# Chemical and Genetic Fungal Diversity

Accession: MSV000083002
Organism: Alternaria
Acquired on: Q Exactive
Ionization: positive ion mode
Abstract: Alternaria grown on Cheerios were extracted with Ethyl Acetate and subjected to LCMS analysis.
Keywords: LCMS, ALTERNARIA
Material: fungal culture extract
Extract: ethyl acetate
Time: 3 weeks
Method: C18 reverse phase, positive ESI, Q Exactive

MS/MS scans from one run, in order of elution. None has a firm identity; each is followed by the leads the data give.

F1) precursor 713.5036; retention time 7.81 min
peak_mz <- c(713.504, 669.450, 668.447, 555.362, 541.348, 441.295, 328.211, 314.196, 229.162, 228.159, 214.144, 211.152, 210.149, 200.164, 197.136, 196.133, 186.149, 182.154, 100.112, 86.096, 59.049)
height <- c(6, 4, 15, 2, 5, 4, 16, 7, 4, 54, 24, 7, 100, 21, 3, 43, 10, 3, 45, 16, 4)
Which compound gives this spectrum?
Neutral losses: C2H7N to 668.447. Small ions: 100.112 C6H14N+, 86.096 C5H12N+.

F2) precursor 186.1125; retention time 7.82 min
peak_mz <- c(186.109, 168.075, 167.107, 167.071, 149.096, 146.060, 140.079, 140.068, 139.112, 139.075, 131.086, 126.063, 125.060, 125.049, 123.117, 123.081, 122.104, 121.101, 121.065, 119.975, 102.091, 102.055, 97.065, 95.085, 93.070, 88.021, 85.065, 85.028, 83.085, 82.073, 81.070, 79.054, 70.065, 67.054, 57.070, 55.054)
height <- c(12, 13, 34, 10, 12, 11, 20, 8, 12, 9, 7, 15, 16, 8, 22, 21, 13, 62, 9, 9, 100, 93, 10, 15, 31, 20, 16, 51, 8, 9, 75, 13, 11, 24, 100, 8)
ion <- c(NA, NA, NA, NA, NA, NA, NA, NA, NA, "C8H11O2+ (loss of CH5NO)", NA, NA, "C7H9O2+ (loss of C2H7NO)", NA, NA, "C8H11O+ (loss of CH5NO2)", NA, NA, "C8H9O+ (loss of CH7NO2)", NA, "C5H12NO+ (loss of C4H4O2)", "C4H8NO2+ (loss of C5H8O)", "C6H9O+ (loss of C3H7NO2)", "C7H11+ (loss of C2H5NO3)", "C7H9+ (loss of C2H7NO3)", NA, "C5H9O+", "C4H5O2+", "C6H11+", NA, "C6H9+", "C6H7+", "C4H8N+", "C5H7+", "C4H9+", "C4H7+")
Which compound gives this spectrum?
Ion C9H16NO3+, likely [M+H]+ of C9H15NO3; structure open.
Candidates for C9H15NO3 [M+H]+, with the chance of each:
CC(=O)CC(=O)NC(=O)CC(C)C (in silico), p=0.07
2-methyl-N-(3-oxobutanoyl)butanamide, CCC(C)C(=O)NC(=O)CC(C)=O, p=0.06
N-(3-oxobutanoyl)pentanamide, CCCCC(=O)NC(=O)CC(C)=O, p=0.04
none of these, p=0.83

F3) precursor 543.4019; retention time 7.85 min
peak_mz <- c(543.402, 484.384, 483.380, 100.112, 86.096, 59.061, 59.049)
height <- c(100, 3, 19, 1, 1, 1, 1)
ion <- c("C32H56NaO5+ precursor", NA, "C30H52NaO3+ (loss of C2H4O2)", NA, NA, NA, NA)
What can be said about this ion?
Best ion formula, uncertain: C32H56NaO5+. A better scan would help confirm this.

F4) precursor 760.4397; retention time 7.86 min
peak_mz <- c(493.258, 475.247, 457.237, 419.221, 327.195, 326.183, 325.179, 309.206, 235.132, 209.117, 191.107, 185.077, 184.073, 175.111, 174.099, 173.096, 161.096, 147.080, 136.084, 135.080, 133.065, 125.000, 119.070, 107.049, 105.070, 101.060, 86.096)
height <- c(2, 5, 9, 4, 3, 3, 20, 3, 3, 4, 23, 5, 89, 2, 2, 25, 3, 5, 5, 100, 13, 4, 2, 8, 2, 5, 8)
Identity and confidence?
Small ions: 135.080 C9H11O+, 107.049 C7H7O+, 86.096 C5H12N+.

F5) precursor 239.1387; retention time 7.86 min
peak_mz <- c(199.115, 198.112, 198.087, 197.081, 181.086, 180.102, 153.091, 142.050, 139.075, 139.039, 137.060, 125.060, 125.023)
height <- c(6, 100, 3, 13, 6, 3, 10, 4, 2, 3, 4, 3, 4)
ion <- c(NA, "C10H16NO3+ (loss of C2H3N)", NA, NA, "C10H13O3+ (loss of C2H6N2)", NA, "C9H13O2+ (loss of C3H6N2O)", "C6H8NO3+ (loss of C6H11N)", NA, NA, "C8H9O2+", NA, "C6H5O3+")
What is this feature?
Best ion formula, uncertain: C12H19N2O3+.

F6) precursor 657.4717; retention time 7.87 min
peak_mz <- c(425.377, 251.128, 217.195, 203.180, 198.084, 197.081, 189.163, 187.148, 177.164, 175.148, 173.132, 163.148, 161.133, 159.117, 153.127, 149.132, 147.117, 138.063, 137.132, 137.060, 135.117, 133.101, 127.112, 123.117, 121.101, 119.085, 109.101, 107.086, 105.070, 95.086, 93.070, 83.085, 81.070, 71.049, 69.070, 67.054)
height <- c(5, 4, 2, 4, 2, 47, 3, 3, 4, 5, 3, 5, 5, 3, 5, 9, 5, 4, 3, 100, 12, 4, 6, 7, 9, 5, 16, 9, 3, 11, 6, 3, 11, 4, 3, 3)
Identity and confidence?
Candidate ion formulas, none certain: C40H65O7+, score 0.88. If right, neutral C40H64O7, [M+H]+. Under C40H65O7+: fragments: 425.377 C30H49O+, 203.180 C15H23+, 197.081 C10H13O4+, 177.164 C13H21+, 175.148 C13H19+, 163.148 C12H19+, 161.133 C12H17+, 153.127 C10H17O+, 149.132 C11H17+, 147.117 C11H15+, 137.060 C8H9O2+, 135.117 C10H15+, 133.101 C10H13+, 127.112 C8H15O+, 123.117 C9H15+, 121.101 C9H13+, 119.085 C9H11+, 109.101 C8H13+, 107.086 C8H11+, 95.086 C7H11+, 93.070 C7H9+, 81.070 C6H9+.

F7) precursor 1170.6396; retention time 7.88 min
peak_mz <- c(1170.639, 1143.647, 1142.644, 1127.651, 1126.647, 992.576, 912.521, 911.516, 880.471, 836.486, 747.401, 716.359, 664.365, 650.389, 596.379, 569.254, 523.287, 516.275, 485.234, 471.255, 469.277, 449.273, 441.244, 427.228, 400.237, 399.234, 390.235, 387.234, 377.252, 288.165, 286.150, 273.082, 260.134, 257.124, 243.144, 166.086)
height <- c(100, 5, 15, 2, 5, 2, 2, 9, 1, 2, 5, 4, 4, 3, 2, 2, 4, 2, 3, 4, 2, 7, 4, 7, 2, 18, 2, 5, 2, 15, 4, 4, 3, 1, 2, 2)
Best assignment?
Neutral losses: CO to 1142.644. Small ions: 166.086 C9H12NO2+.

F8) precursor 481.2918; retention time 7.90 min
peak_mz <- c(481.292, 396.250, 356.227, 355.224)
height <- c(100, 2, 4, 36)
ion <- c("C28H42NaO5+ precursor", NA, NA, "C21H32NaO3+")
What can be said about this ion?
Ion C28H42NaO5+, likely [M+Na]+ of C28H42O5; structure open. Likely class: Prenol lipids.
Candidates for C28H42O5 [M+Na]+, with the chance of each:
Chaxine B, CC(C)C(C)C=CC(C)C1CCC2C(=CC(=O)OC3(C)CCC(O)CC3=O)C(=O)CCC21C, p=0.30
CC(C)C(C)C=CC(C)C1CCC2C(=CC(=O)OC3CCC(C)(O)C(=O)C3)C(=O)CCC21C, p=0.05
none of these, p=0.65

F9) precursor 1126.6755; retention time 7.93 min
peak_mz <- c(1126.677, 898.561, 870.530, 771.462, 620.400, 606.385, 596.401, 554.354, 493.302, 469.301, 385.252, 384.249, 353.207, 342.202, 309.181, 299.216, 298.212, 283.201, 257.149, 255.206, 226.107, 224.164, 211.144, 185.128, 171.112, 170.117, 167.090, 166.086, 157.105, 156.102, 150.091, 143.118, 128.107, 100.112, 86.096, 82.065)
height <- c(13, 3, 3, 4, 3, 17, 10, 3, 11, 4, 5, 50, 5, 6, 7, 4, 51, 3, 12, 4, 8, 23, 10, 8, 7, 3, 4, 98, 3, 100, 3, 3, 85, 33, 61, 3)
ion <- c("C57H92N9O14+ precursor", NA, NA, NA, NA, NA, NA, NA, NA, NA, NA, "C19H34N3O5+", "C18H29N2O5+", "C16H28N3O5+", "C16H25N2O4+", NA, "C15H28N3O3+", NA, "C12H21N2O4+", "C14H27N2O2+", "C11H16NO4+", "C13H22NO2+", "C11H19N2O2+", "C9H17N2O2+", "C8H15N2O2+", NA, NA, "C9H12NO2+", NA, "C8H14NO2+", NA, NA, "C7H14NO+", "C6H14N+", "C5H12N+", NA)
Annotation?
Tentatively SDZ 90-215, CCC(C)C1C(=O)N(C)C(C(C)CC)C(=O)NCC(=O)N(C)C(C(C)C)C(=O)NC(Cc2ccc(OC)cc2)C(=O)OC(C)C(=O)N2CCCCC2C(=O)N(C)C(C(C)C)C(=O)NC(C(C)C)C(=O)N(C)C(CC(=O)O)C(=O)N1C or a related isomer (C57H91N9O14, [M+H]+).
Candidates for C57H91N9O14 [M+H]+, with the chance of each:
SDZ 90-215, CCC(C)C1C(=O)N(C)C(C(C)CC)C(=O)NCC(=O)N(C)C(C(C)C)C(=O)NC(Cc2ccc(OC)cc2)C(=O)OC(C)C(=O)N2CCCCC2C(=O)N(C)C(C(C)C)C(=O)NC(C(C)C)C(=O)N(C)C(CC(=O)O)C(=O)N1C, p=0.39
none of these, p=0.61

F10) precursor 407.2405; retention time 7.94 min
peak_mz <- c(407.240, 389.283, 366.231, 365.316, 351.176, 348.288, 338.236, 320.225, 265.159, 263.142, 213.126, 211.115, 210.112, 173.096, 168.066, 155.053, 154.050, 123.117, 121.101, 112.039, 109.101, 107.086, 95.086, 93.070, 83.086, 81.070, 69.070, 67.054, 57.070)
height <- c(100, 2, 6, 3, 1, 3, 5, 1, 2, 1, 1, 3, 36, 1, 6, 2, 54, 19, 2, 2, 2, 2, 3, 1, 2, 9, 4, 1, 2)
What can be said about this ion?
Small ions: 168.066 C8H10NO3+, 154.050 C7H8NO3+, 123.117 C9H15+, 95.086 C7H11+, 81.070 C6H9+, 69.070 C5H9+.

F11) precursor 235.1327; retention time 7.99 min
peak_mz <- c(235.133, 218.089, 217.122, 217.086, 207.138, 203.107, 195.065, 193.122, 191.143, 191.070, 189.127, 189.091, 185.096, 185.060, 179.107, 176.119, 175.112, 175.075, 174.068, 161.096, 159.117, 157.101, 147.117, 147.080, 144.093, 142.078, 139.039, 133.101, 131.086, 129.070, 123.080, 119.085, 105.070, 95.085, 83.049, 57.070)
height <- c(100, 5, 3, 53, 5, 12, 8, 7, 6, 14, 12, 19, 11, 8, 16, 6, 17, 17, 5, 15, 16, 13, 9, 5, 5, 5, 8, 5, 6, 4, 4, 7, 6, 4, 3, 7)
ion <- c("C14H19O3+ precursor", NA, "C14H17O2+ (loss of H2O)", NA, "C13H19O2+ (loss of CO)", "C13H15O2+ (loss of CH4O)", NA, "C12H17O2+ (loss of C2H2O)", "C13H19O+ (loss of CO2)", "C11H11O3+ (loss of C3H8)", "C13H17O+ (loss of CH2O2)", "C12H13O2+ (loss of C2H6O)", "C13H13O+ (loss of CH6O2)", NA, "C11H15O2+ (loss of C3H4O)", "C12H16O+•", "C12H15O+ (loss of C2H4O2)", "C11H11O2+ (loss of C3H8O)", NA, "C11H13O+ (loss of C3H6O2)", "C12H15+ (loss of C2H4O3)", "C12H13+ (loss of C2H6O3)", "C11H15+ (loss of C3H4O3)", "C10H11O+ (loss of C4H8O2)", NA, NA, "C7H7O3+ (loss of C7H12)", "C10H13+", "C10H11+", "C10H9+", "C8H11O+", "C9H11+", "C8H9+", "C7H11+", "C5H7O+", "C4H9+")
Which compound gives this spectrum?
The ion is C14H19O3+.

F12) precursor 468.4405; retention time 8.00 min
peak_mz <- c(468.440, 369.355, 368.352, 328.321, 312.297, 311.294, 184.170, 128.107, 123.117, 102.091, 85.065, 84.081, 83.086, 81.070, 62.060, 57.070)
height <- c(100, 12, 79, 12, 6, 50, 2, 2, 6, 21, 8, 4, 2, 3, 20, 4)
ion <- c("C29H58NO3+ precursor", NA, "C23H46NO2+", "C20H42NO2+", NA, "C20H39O2+", NA, NA, "C9H15+", "C5H12NO+", "C5H9O+", "C5H10N+", NA, "C6H9+", "C2H8NO+", "C4H9+")
Which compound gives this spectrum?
[M+H]+ of C29H57NO3; probably CCCCCCCCCCCCCCCCCC(=O)OCCN1C(C)(C)CC(O)CC1(C)C or a near isomer. Likely class: Fatty Acyls.
Candidates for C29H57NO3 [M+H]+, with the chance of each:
CCCCCCCCCCCCCCCCCC(=O)OCCN1C(C)(C)CC(O)CC1(C)C, p=0.71
none of these, p=0.29

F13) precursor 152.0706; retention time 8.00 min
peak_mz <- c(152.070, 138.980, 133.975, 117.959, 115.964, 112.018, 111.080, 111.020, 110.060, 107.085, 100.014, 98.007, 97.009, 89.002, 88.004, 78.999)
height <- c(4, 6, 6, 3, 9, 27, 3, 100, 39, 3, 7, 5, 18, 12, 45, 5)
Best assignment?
Best ion formula, uncertain: C8H10NO2+. Much of the strong signal is not assigned to this ion.

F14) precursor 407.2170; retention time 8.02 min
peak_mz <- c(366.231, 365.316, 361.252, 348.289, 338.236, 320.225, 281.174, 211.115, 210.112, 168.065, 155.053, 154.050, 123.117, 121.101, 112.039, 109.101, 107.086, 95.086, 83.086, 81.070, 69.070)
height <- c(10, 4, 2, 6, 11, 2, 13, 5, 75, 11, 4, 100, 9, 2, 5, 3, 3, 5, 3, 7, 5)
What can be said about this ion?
Small ions: 168.065 C8H10NO3+, 154.050 C7H8NO3+, 123.117 C9H15+, 112.039 C5H6NO2+, 81.070 C6H9+. Candidate ion formulas, none certain: C21H31N2O6+, score 0.31.

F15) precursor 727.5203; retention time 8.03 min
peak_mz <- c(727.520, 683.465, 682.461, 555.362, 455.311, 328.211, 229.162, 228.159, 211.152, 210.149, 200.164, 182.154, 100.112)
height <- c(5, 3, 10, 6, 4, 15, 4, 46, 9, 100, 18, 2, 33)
ion <- c("C38H71N4O9+ precursor", NA, "C36H64N3O9+ (loss of C2H7N)", "C29H51N2O8+", "C24H43N2O6+", "C17H30NO5+", NA, "C12H22NO3+", NA, "C12H20NO2+", "C11H22NO2+", NA, "C6H14N+")
What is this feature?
Best ion formula, uncertain: C38H71N4O9+.
